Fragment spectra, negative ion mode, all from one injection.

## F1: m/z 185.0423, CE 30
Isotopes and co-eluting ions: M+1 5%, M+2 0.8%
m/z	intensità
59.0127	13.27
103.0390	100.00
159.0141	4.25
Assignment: No confident match or formula. tR 7.7 min.

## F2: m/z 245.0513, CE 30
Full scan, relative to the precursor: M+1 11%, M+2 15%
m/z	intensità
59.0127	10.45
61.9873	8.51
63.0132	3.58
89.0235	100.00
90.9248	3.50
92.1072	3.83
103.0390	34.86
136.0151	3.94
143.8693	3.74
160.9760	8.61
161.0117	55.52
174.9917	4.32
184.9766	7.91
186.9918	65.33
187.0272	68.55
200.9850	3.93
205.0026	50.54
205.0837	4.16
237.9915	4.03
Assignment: Not annotated. tR 7.7 min.

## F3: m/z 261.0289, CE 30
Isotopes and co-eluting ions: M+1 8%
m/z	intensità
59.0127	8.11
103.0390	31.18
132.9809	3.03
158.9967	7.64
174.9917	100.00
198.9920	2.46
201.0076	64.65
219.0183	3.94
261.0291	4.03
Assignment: Neutral losses: C2H4O2 to 201.0076. tR 7.7 min.

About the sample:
Organism: Mus musculus
MS platform: Thermo Q Exactive HF-X Orbitrap
Material: Liver
Treatment: fed (control)
Genotype: wild type
Method: HILIC negative mode
Extract: acetonitrile/methanol/water 4/4/2
Project: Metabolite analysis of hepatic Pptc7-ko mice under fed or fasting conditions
